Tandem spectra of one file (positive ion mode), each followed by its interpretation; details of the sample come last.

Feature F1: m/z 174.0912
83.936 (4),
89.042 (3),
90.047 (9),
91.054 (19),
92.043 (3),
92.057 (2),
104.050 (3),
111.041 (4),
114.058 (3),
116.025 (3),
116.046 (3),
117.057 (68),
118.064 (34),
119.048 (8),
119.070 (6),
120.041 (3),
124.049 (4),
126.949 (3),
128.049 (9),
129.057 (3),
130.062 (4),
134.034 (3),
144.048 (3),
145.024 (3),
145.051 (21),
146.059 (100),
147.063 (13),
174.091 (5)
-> Tentative composition C11H12NO+. The call may need more than this one scan. Eluted at 137 s.
Peak formulas, by exact mass: 91.054 C7H7+ (loss of C4H5NO); 117.057 C8H7N+•; 119.048 C8H7O+ (loss of C3H5N); 128.049 C9H6N+ (loss of C2H6O); 145.051 C9H7NO+•; 146.059 C9H8NO+ (loss of C2H4); 174.091 C11H12NO+ (precursor)
Ranked candidates for C11H11NO [M+H]+: 8-ethoxyquinoline, CCOc1cccc2cccnc12: 11%; none of these: 89%

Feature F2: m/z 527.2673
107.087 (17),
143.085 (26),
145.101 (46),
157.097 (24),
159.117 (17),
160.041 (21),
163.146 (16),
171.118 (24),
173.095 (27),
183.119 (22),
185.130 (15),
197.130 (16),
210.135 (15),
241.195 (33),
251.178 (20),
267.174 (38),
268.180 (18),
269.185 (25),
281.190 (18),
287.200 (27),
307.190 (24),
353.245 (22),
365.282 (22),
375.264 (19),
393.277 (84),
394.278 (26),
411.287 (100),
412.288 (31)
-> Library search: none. No formula scored well. Small ions: 159.117 C12H15+, 145.101 C11H13+, 143.085 C11H11+. Eluted at 149 s.

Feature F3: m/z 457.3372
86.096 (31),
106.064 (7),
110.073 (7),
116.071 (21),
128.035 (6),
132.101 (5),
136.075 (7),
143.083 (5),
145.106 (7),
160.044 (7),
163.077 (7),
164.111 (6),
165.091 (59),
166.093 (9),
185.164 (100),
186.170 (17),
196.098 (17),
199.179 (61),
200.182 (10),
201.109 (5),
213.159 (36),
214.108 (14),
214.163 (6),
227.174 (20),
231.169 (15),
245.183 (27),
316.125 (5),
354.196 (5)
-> C23H45N4O5+; most likely C23H44N4O5 as [M+H]+. No structure assigned. Eluted at 130 s.
Peak formulas, by exact mass: 86.096 C5H12N+; 116.071 C5H10NO2+; 128.035 C5H6NO3+; 136.075 C8H10NO+; 165.091 C10H13O2+; 185.164 C10H21N2O+; 196.098 C13H12N2+•; 199.179 C11H23N2O+; 213.159 C11H21N2O2+; 214.108 C10H16NO4+; 231.169 C11H23N2O3+

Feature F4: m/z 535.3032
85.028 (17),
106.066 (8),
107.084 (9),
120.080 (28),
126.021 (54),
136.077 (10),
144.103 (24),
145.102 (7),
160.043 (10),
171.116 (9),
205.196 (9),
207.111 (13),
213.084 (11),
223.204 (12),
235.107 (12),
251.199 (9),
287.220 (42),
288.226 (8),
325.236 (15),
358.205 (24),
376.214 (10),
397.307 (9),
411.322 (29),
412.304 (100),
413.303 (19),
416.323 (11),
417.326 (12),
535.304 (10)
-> C25H47N2O8S+; most likely C25H46N2O8S as [M+H]+. No structure assigned. A better scan would help confirm this. Eluted at 138 s.
Peak formulas, by exact mass: 85.028 C4H5O2+; 120.080 C8H10N+; 144.103 C7H14NO2+; 160.043 C6H10NO2S+; 171.116 C13H15+; 205.196 C15H25+; 223.204 C15H27O+; 235.107 C12H15N2O3+; 251.199 C16H27O2+; 325.236 C19H33O4+; 358.205 C18H32NO4S+; 376.214 C18H34NO5S+; 397.307 C22H41N2O4+; 411.322 C23H43N2O4+; 412.304 C23H42NO5+; 535.304 C25H47N2O8S+ (precursor)
Ranked candidates for C25H46N2O8S [M+H]+: C[N+](C)(C)CC(CC(=O)[O-])OC(=O)CCCCCCCC=CCCCCCC(=O)NCCS(=O)(=O)O (in silico): 16%; none of these: 84%

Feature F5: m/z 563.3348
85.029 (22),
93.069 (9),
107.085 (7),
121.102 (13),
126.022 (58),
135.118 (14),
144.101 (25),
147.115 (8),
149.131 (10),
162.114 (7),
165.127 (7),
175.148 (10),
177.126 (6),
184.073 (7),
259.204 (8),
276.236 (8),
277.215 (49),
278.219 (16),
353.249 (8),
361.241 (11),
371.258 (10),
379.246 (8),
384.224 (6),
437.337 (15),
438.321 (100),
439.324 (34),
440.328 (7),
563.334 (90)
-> Tentative composition C27H51N2O8S+. Eluted at 145 s.
Peak formulas, by exact mass: 93.069 C7H9+; 107.085 C8H11+; 121.102 C9H13+; 126.022 C2H8NO3S+; 135.118 C10H15+; 144.101 C7H14NO2+; 149.131 C11H17+; 165.127 C11H17O+; 175.148 C13H19+; 177.126 C12H17O+; 259.204 C18H27O+; 276.236 C15H34NOS+; 277.215 C18H29O2+; 353.249 C21H37O2S+; 361.241 C19H37O4S+; 371.258 C24H35O3+; 379.246 C22H35O5+; 437.337 C25H45N2O4+; 438.321 C25H44NO5+; 563.334 C27H51N2O8S+ (precursor)
Ranked candidates for C27H50N2O8S [M+H]+: C[N+](C)(C)CC(CC(=O)[O-])OC(=O)CCCCCCCC=CCCCCCCCC(=O)NCCS(=O)(=O)O (in silico): 18%; none of these: 82%

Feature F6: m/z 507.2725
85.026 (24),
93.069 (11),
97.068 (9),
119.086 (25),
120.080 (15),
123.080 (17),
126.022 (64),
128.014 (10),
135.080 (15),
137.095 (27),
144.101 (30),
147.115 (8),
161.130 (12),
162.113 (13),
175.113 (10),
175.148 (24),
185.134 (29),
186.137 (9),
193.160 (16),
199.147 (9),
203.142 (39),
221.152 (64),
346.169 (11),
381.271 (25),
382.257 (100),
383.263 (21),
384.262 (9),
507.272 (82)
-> Tentative composition C23H43N2O8S+. Eluted at 129 s.
Peak formulas, by exact mass: 93.069 C7H9+; 119.086 C9H11+; 120.080 C8H10N+; 123.080 C8H11O+; 126.022 C2H8NO3S+; 135.080 C9H11O+; 137.095 C9H13O+; 175.148 C13H19+; 199.147 C15H19+; 203.142 C14H19O+; 221.152 C14H21O2+; 346.169 C16H28NO5S+; 382.257 C21H36NO5+; 507.272 C23H43N2O8S+ (precursor)

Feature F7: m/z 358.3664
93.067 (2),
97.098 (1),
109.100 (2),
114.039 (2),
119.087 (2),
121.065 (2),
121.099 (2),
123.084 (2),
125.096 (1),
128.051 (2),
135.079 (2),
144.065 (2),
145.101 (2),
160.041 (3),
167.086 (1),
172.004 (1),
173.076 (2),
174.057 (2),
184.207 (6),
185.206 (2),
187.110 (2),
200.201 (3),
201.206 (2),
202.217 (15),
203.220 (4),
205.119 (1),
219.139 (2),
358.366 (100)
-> The ion is C22H48NO2+. A better scan would help confirm this. Eluted at 142 s.

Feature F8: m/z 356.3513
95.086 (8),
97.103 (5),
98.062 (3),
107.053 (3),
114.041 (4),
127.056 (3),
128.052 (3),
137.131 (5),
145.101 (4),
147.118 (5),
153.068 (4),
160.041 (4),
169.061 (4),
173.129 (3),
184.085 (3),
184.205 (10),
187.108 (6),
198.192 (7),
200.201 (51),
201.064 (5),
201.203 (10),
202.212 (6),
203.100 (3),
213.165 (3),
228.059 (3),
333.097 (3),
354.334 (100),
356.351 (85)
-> The ion is C22H46NO2+. A better scan would help confirm this. Eluted at 148 s.

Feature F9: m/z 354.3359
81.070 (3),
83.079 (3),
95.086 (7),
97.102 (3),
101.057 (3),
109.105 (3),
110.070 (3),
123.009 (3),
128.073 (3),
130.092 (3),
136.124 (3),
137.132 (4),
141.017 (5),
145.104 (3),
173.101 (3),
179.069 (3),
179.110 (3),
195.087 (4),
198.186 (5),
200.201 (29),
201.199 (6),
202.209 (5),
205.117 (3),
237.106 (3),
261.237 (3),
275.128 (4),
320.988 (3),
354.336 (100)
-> Tentative composition C22H44NO2+. Eluted at 149 s.
Peak formulas, by exact mass: 81.070 C6H9+; 95.086 C7H11+; 97.102 C7H13+; 137.132 C10H17+; 200.201 C12H26NO+; 354.336 C22H44NO2+ (precursor)

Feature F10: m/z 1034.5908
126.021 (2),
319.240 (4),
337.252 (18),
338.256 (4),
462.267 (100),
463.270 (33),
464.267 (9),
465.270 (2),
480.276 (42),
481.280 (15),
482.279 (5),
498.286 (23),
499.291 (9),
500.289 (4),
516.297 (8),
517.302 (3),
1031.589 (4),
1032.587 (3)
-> Tentative composition C46H92N5O16S2+. This ion alone may not settle the call. Eluted at 135 s.

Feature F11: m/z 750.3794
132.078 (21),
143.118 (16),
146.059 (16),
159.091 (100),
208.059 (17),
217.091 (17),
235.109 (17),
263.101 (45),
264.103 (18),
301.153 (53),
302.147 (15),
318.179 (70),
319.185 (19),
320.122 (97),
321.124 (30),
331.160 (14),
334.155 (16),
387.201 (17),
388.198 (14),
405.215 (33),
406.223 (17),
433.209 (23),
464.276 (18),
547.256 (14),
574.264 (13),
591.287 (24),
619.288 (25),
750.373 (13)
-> C38H52N7O9+; most likely C38H51N7O9 as [M+H]+. No structure assigned. Eluted at 138 s.
Peak formulas, by exact mass: 143.118 C7H15N2O+; 146.059 C9H8NO+; 159.091 C10H11N2+; 208.059 C10H10NO4+; 235.109 C12H15N2O3+; 750.373 C38H52N7O9+ (precursor)

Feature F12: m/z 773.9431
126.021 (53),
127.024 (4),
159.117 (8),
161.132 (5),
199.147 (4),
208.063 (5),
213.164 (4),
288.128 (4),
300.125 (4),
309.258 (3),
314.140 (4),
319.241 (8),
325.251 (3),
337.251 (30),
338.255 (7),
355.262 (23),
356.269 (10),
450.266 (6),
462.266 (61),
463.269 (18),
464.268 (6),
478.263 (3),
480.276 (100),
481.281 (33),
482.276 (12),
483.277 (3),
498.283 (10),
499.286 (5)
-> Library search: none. No formula scored well. Small ions: 161.132 C12H17+, 159.117 C12H15+. Eluted at 128 s.

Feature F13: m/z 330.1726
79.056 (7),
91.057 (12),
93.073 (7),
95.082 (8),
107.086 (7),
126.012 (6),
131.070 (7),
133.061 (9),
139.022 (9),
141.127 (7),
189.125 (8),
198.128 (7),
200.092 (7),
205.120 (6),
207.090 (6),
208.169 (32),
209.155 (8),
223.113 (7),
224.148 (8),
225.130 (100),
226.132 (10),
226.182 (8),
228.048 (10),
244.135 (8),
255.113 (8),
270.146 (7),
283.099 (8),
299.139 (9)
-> Tentative composition C16H28NO4S+. A better scan would help confirm this. Eluted at 147 s.
Peak formulas, by exact mass: 91.057 C4H11S+; 107.086 C8H11+; 131.070 C6H11O3+; 139.022 C7H7OS+; 141.127 C9H17O+; 198.128 C14H16N+; 200.092 C9H14NO4+; 208.169 C13H22NO+; 225.130 C13H21OS+; 244.135 C12H22NO2S+ (loss of C4H6O2)

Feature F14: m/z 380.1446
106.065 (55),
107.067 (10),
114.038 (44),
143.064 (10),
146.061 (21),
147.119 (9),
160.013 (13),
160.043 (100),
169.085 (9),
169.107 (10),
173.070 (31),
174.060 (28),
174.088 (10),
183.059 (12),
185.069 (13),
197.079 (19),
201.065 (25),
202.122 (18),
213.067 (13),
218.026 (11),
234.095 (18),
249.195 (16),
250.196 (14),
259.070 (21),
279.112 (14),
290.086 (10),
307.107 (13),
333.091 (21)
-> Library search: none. No formula scored well. Small ions: 106.065 C7H8N+. Eluted at 141 s.

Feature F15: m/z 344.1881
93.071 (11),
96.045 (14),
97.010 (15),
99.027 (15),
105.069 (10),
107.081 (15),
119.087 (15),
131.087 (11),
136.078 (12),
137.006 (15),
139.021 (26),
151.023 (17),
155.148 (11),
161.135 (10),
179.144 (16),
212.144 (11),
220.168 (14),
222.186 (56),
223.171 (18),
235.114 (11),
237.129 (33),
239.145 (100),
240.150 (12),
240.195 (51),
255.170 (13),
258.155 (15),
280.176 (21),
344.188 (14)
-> Tentative composition C17H30NO4S+. A better scan would help confirm this. Eluted at 146 s.
Peak formulas, by exact mass: 96.045 C5H6NO+; 97.010 C5H5S+; 99.027 C5H7S+; 139.021 C7H7OS+; 161.135 C9H21S+; 212.144 C15H18N+; 220.168 C14H22NO+; 222.186 C14H24NO+; 235.114 C14H19OS+; 239.145 C14H23OS+; 240.195 C14H26NO2+; 344.188 C17H30NO4S+ (precursor)
Ranked candidates for C17H29NO4S [M+H]+: CCC12CC3CC(O)(C1)CC(C(=O)NCCS(=O)(=O)CC)(C3)C2: 15%; none of these: 85%

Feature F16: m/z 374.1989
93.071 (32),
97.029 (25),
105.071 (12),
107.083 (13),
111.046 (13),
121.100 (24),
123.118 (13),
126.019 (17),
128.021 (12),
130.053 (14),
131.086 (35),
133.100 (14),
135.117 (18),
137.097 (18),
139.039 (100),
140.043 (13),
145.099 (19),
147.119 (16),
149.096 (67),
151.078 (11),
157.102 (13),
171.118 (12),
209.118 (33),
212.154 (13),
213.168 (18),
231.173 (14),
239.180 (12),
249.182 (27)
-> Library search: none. No formula scored well. Small ions: 149.096 C10H13O+, 135.117 C10H15+, 131.086 C10H11+, 126.019 C5H4NO3+, 121.100 C9H13+, 97.029 C5H5O2+. Eluted at 147 s.

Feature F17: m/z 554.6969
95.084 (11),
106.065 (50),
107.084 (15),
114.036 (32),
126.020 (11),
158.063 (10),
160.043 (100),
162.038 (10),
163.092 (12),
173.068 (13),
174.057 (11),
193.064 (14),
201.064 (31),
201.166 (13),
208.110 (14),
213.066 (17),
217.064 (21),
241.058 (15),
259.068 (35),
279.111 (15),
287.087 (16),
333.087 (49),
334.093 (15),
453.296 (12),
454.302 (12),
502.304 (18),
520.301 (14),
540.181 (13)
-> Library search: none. No formula scored well. Small ions: 106.065 C7H8N+. Eluted at 151 s.

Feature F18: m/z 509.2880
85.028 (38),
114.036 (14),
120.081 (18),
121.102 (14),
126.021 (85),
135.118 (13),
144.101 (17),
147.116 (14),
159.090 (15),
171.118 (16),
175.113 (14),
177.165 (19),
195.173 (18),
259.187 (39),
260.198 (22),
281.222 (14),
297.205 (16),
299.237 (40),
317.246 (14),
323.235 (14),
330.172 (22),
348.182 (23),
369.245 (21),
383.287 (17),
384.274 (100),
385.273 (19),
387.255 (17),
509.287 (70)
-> C23H45N2O8S+; most likely C23H44N2O8S as [M+H]+. No structure assigned. Class: Fatty Acyls. A better scan would help confirm this. Eluted at 131 s.
Peak formulas, by exact mass: 85.028 C4H5O2+; 120.081 C8H10N+; 121.102 C9H13+; 135.118 C10H15+; 144.101 C7H14NO2+; 147.116 C11H15+; 195.173 C13H23O+; 281.222 C16H29N2O2+; 297.205 C17H29O4+; 299.237 C21H31O+; 317.246 C21H33O2+; 323.235 C15H35N2O3S+; 330.172 C16H28NO4S+; 348.182 C16H30NO5S+; 369.245 C21H37O3S+; 384.274 C21H38NO5+; 387.255 C21H39O4S+; 509.287 C23H45N2O8S+ (precursor)
Ranked candidates for C23H44N2O8S [M+H]+: C[N+](C)(C)CC(CC(=O)[O-])OC(=O)CCCCCCCCCCCCC(=O)NCCS(=O)(=O)O (in silico): 18%; none of these: 82%

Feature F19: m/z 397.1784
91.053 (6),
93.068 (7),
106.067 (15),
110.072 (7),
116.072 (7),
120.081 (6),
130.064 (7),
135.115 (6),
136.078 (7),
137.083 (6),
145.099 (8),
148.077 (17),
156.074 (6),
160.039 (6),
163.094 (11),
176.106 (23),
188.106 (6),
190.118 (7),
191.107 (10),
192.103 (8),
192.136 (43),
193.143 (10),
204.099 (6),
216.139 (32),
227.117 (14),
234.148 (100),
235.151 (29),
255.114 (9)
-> C19H29N2O5S+; most likely C19H28N2O5S as [M+H]+. No structure assigned. A better scan would help confirm this. Eluted at 128 s.
Peak formulas, by exact mass: 91.053 C7H7+; 120.081 C8H10N+; 160.039 C9H6NO2+; 176.106 C11H14NO+; 188.106 C12H14NO+; 191.107 C12H15O2+; 193.143 C9H21O4+; 216.139 C14H18NO+; 227.117 C14H15N2O+; 234.148 C14H20NO2+

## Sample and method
Source: Mus musculus
Acquired on: impact
Material: feces
Genotype: ApoE knockout
Project: ApoE-Knockout Mice Hypoxia Antibiotics
Tags: Fecal, Mouse, Hypoxia
